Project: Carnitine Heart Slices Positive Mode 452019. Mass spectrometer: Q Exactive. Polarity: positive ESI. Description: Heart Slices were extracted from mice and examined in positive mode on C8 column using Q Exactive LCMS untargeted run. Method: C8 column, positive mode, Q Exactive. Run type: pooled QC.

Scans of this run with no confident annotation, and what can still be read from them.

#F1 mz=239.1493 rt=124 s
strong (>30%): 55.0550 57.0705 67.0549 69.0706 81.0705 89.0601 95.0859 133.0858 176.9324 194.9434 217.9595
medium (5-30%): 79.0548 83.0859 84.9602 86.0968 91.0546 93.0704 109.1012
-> By mass alone: 89.0601 C4H9O2+, 86.0968 C5H12N+, 57.0705 C4H9+. Formula: undetermined. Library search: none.

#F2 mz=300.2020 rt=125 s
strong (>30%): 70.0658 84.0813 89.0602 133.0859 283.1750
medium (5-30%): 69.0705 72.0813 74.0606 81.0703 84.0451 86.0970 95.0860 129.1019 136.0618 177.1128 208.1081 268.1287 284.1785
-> Ion formula probably C12H30NO7+. A better scan would help confirm this.
Peaks: 283.1750 C12H27O7+ (loss of NH3); 133.0859 C6H13O3+; 95.0860 C7H11+; 89.0602 C4H9O2+; 81.0703 C6H9+; 69.0705 C5H9+

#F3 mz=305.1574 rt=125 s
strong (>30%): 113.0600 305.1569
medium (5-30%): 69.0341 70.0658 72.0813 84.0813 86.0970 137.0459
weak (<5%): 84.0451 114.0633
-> By mass alone: 113.0600 C6H9O2+, 86.0970 C5H12N+, 84.0813 C5H10N+, 72.0813 C4H10N+, 70.0658 C4H8N+, 69.0341 C4H5O+. Formula: undetermined. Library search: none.

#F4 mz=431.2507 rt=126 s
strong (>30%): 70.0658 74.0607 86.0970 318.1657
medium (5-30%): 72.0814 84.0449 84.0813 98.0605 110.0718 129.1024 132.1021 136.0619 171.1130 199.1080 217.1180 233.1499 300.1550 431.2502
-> C19H35N4O7+; most likely C19H34N4O7 as [M+H]+. No structure assigned.
Peaks: 431.2502 precursor; 318.1657 C13H24N3O6+; 300.1550 C13H22N3O5+; 233.1499 C10H21N2O4+; 217.1180 C9H17N2O4+; 199.1080 C9H15N2O3+; 171.1130 C8H15N2O2+; 136.0619 C4H10NO4+; 132.1021 C6H14NO2+; 129.1024 C6H13N2O+; 110.0718 C5H8N3+; 98.0605 C5H8NO+; 86.0970 C5H12N+; 84.0813 C5H10N+; 84.0449 C4H6NO+; 74.0607 C3H8NO+; 72.0814 C4H10N+; 70.0658 C4H8N+
Possible structures for C19H34N4O7 [M+H]+ (probability): CCC(C)C(NC(=O)C(NC(=O)C1CCCN1C(=O)C(N)C(C)O)C(C)O)C(=O)O (in silico): 0.07; CC(C)CC(NC(=O)C(NC(=O)C1CCCN1C(=O)C(N)C(C)O)C(C)O)C(=O)O (in silico): 0.06; none of these: 0.87

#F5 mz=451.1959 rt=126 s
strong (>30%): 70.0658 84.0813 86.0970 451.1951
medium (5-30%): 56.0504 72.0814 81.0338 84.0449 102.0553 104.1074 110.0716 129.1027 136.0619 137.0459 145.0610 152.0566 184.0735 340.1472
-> By mass alone: 145.0610 C5H9N2O3+, 129.1027 C6H13N2O+, 110.0716 C5H8N3+, 104.1074 C5H14NO+, 102.0553 C4H8NO2+, 86.0970 C5H12N+, 84.0813 C5H10N+, 84.0449 C4H6NO+, 81.0338 C5H5O+, 72.0814 C4H10N+, 70.0658 C4H8N+, 56.0504 C3H6N+. Formula: undetermined. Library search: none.

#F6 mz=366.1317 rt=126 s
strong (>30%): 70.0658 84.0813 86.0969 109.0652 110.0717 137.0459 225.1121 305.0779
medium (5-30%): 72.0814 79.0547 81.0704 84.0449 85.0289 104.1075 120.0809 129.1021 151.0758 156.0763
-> By mass alone: 120.0809 C8H10N+, 110.0717 C5H8N3+, 109.0652 C7H9O+, 104.1075 C5H14NO+, 86.0969 C5H12N+, 85.0289 C4H5O2+, 84.0813 C5H10N+, 84.0449 C4H6NO+, 81.0704 C6H9+, 79.0547 C6H7+, 72.0814 C4H10N+, 70.0658 C4H8N+. Formula: undetermined. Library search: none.

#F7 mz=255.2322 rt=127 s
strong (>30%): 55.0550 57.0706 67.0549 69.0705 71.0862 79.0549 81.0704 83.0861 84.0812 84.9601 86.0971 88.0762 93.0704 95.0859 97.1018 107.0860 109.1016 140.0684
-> By mass alone: 109.1016 C8H13+, 97.1018 C7H13+, 95.0859 C7H11+, 83.0861 C6H11+, 81.0704 C6H9+, 71.0862 C5H11+, 69.0705 C5H9+, 67.0549 C5H7+, 57.0706 C4H9+, 55.0550 C4H7+. Formula: undetermined. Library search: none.

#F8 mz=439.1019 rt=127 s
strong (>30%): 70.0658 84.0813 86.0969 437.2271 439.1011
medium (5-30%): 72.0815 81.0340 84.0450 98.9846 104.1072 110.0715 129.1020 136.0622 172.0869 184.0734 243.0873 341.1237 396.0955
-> Ion formula probably C17H20N4O8P+.
Peaks: 439.1011 precursor; 396.0955 C16H19N3O7P+ (loss of HNCO); 172.0869 C10H10N3+; 129.1020 C6H13N2O+; 110.0715 C5H8N3+; 104.1072 C5H14NO+; 98.9846 H4O4P+; 86.0969 C5H12N+; 84.0813 C5H10N+; 84.0450 C4H6NO+; 81.0340 C5H5O+; 72.0815 C4H10N+; 70.0658 C4H8N+
Possible structures for C17H19N4O8P [M+H]+ (probability): Cc1cc2nc3c(O)nc(=O)nc-3n(CC(O)C(O)C3COP(=O)(O)O3)c2cc1C: 0.48; none of these: 0.52

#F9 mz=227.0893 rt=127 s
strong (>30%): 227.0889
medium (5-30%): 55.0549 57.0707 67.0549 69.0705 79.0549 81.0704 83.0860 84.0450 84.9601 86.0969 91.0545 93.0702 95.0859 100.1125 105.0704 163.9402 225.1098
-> By mass alone: 95.0859 C7H11+, 91.0545 C7H7+, 84.0450 C4H6NO+, 83.0860 C6H11+, 81.0704 C6H9+, 69.0705 C5H9+, 67.0549 C5H7+, 57.0707 C4H9+, 55.0549 C4H7+. Formula: undetermined. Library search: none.

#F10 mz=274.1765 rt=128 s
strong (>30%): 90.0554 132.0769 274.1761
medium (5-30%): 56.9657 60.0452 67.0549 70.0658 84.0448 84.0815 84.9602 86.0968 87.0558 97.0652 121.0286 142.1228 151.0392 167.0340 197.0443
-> Candidate ion formulas, none certain: C12H24N3O4+, score 0.72. Top candidate: [M+H]+ of C12H23N3O4. Under C12H24N3O4+: assigned ions: 142.1228 C8H16NO+, 132.0769 C4H10N3O2+, 121.0286 C7H5O2+, 97.0652 C6H9O+, 90.0554 C3H8NO2+, 87.0558 C3H7N2O+, 86.0968 C5H12N+, 84.0815 C5H10N+, 84.0448 C4H6NO+, 70.0658 C4H8N+, 67.0549 C5H7+, 60.0452 C2H6NO+. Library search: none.

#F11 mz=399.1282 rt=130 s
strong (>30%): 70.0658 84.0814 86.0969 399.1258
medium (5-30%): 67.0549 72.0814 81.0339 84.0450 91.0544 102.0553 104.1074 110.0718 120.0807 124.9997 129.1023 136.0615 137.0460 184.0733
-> By mass alone: 120.0807 C8H10N+, 110.0718 C5H8N3+, 104.1074 C5H14NO+, 102.0553 C4H8NO2+, 91.0544 C7H7+, 86.0969 C5H12N+, 84.0814 C5H10N+, 84.0450 C4H6NO+, 81.0339 C5H5O+, 72.0814 C4H10N+, 70.0658 C4H8N+, 67.0549 C5H7+. Formula: undetermined. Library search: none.

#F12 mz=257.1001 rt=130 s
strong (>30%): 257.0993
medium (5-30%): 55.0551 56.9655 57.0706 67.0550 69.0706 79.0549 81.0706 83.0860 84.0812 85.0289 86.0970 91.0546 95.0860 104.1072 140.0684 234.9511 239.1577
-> By mass alone: 104.1072 C5H14NO+, 95.0860 C7H11+, 91.0546 C7H7+, 86.0970 C5H12N+, 85.0289 C4H5O2+, 84.0812 C5H10N+, 83.0860 C6H11+, 81.0706 C6H9+, 79.0549 C6H7+, 69.0706 C5H9+, 67.0550 C5H7+, 57.0706 C4H9+, 55.0551 C4H7+. Formula: undetermined. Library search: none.

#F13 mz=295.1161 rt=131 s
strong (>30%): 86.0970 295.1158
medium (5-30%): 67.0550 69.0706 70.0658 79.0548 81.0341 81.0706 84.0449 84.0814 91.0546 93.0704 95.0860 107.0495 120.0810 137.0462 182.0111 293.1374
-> By mass alone: 137.0462 C5H5N4O+, 120.0810 C8H10N+, 107.0495 C7H7O+, 95.0860 C7H11+, 93.0704 C7H9+, 91.0546 C7H7+, 86.0970 C5H12N+, 84.0814 C5H10N+, 84.0449 C4H6NO+, 81.0706 C6H9+, 81.0341 C5H5O+, 79.0548 C6H7+, 70.0658 C4H8N+, 69.0706 C5H9+, 67.0550 C5H7+. Formula: undetermined. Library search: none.

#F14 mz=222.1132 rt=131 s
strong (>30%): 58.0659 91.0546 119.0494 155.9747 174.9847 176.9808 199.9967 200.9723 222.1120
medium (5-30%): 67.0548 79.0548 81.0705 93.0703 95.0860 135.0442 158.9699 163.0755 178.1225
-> Ion formula probably C12H16NO3+. A better scan would help confirm this.
Peaks: 222.1120 precursor; 178.1225 C11H16NO+ (loss of CO2); 163.0755 C10H11O2+ (loss of C2H5NO); 135.0442 C8H7O2+ (loss of C4H9NO); 119.0494 C8H7O+; 95.0860 C7H11+; 93.0703 C7H9+; 91.0546 C7H7+; 81.0705 C6H9+; 79.0548 C6H7+; 67.0548 C5H7+; 58.0659 C3H8N+

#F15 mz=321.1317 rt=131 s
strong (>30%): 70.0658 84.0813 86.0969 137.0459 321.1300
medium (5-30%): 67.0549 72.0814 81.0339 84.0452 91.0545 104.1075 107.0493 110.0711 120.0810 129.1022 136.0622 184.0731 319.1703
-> By mass alone: 136.0622 C5H6N5+, 120.0810 C8H10N+, 110.0711 C5H8N3+, 104.1075 C5H14NO+, 91.0545 C7H7+, 86.0969 C5H12N+, 84.0813 C5H10N+, 84.0452 C4H6NO+, 81.0339 C5H5O+, 72.0814 C4H10N+, 70.0658 C4H8N+, 67.0549 C5H7+. Formula: undetermined. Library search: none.

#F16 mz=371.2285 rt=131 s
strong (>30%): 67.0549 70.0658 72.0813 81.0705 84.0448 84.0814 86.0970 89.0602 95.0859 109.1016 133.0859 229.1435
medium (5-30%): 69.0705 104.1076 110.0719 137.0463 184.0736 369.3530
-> By mass alone: 137.0463 C5H5N4O+, 109.1016 C8H13+, 104.1076 C5H14NO+, 95.0859 C7H11+, 89.0602 C4H9O2+, 86.0970 C5H12N+, 84.0814 C5H10N+, 84.0448 C4H6NO+, 81.0705 C6H9+, 72.0813 C4H10N+, 70.0658 C4H8N+, 69.0705 C5H9+, 67.0549 C5H7+. Candidate ion formulas, none certain: C17H31N4O5+, score 0.35. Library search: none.

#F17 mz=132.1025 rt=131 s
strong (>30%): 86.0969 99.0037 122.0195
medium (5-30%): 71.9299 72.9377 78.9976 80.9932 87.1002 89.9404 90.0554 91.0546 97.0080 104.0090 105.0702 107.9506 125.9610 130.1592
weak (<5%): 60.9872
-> C6H14NO2+; most likely C6H13NO2 as [M+H]+. No structure assigned. Some main peaks are unassigned, so the spectrum may be mixed.

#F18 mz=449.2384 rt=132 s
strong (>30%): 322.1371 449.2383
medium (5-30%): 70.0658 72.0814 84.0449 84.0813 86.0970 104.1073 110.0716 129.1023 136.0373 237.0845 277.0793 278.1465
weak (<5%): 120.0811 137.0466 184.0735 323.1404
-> Ion formula probably C22H33N4O6+. This spectrum alone may not be enough to confirm it.
Peaks: 449.2383 precursor; 237.0845 C6H13N4O6+; 184.0735 C9H12O4+•; 137.0466 C5H5N4O+; 129.1023 C6H13N2O+; 120.0811 C8H10N+; 110.0716 C5H8N3+; 104.1073 C5H14NO+; 86.0970 C5H12N+; 84.0813 C5H10N+; 84.0449 C4H6NO+; 72.0814 C4H10N+; 70.0658 C4H8N+

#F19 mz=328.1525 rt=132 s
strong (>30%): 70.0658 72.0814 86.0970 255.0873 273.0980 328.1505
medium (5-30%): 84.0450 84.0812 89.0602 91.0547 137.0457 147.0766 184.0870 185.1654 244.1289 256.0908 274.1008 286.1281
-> By mass alone: 147.0766 C5H11N2O3+, 91.0547 C7H7+, 89.0602 C4H9O2+, 86.0970 C5H12N+, 84.0812 C5H10N+, 84.0450 C4H6NO+, 72.0814 C4H10N+, 70.0658 C4H8N+. Formula: undetermined. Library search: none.

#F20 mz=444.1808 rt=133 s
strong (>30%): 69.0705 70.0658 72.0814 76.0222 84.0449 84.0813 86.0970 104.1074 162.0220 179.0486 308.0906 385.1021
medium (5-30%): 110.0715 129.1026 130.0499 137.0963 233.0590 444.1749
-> C19H30N3O7S+; most likely C19H29N3O7S as [M+H]+. No structure assigned.
Peaks: 179.0486 C5H11N2O3S+; 162.0220 C5H8NO3S+; 137.0963 C9H13O+; 130.0499 C5H8NO3+; 129.1026 C6H13N2O+; 110.0715 C5H8N3+; 104.1074 C5H14NO+; 86.0970 C5H12N+; 84.0813 C5H10N+; 84.0449 C4H6NO+; 76.0222 C2H6NS+; 72.0814 C4H10N+; 70.0658 C4H8N+; 69.0705 C5H9+
Possible structures for C19H29N3O7S [M+H]+ (probability): CCCCC=CC=CC(=O)NC(CCC(=O)NC(CS)C(=O)NCC(=O)O)C(=O)O (in silico): 0.20; none of these: 0.80

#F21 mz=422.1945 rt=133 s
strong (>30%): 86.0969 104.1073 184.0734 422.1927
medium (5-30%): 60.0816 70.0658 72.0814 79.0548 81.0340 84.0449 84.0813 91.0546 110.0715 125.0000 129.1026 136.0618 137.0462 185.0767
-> By mass alone: 137.0462 C5H5N4O+, 129.1026 C6H13N2O+, 110.0715 C5H8N3+, 104.1073 C5H14NO+, 91.0546 C7H7+, 86.0969 C5H12N+, 84.0813 C5H10N+, 84.0449 C4H6NO+, 81.0340 C5H5O+, 79.0548 C6H7+, 72.0814 C4H10N+, 70.0658 C4H8N+, 60.0816 C3H10N+. Formula: undetermined. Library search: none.

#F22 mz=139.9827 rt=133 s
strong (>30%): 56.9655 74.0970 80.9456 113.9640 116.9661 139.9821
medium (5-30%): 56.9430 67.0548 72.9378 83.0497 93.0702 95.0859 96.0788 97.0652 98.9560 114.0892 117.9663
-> Likely inorganic or metal-containing ion.

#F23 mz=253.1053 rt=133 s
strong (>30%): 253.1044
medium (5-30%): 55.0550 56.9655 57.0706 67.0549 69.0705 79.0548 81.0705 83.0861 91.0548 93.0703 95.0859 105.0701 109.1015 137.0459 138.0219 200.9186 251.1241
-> By mass alone: 109.1015 C8H13+, 105.0701 C8H9+, 95.0859 C7H11+, 93.0703 C7H9+, 91.0548 C7H7+, 83.0861 C6H11+, 81.0705 C6H9+, 79.0548 C6H7+, 69.0705 C5H9+, 67.0549 C5H7+, 57.0706 C4H9+, 55.0550 C4H7+. Formula: undetermined. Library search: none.

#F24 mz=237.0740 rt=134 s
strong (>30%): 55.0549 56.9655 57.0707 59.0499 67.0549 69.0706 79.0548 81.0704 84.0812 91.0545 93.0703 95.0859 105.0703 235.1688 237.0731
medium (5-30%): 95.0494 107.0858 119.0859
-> By mass alone: 107.0858 C8H11+, 105.0703 C8H9+, 95.0859 C7H11+, 95.0494 C6H7O+, 93.0703 C7H9+, 91.0545 C7H7+, 84.0812 C5H10N+, 81.0704 C6H9+, 79.0548 C6H7+, 69.0706 C5H9+, 67.0549 C5H7+, 59.0499 C3H7O+, 57.0707 C4H9+, 55.0549 C4H7+. Formula: undetermined. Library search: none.

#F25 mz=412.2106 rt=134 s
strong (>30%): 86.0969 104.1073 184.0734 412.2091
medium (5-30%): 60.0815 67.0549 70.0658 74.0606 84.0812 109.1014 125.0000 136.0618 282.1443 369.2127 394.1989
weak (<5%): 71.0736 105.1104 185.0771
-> A weak lead: LPC 9:1;O, C17H34NO8P, [M+H]+.
Peaks: 412.2091 precursor; 394.1989 C17H33NO7P+ (loss of H2O); 184.0734 C5H15NO4P+; 136.0618 C4H10NO4+; 125.0000 C2H6O4P+; 109.1014 C8H13+; 104.1073 C5H14NO+; 86.0969 C5H12N+; 84.0812 C5H10N+; 74.0606 C3H8NO+; 70.0658 C4H8N+; 67.0549 C5H7+; 60.0815 C3H10N+
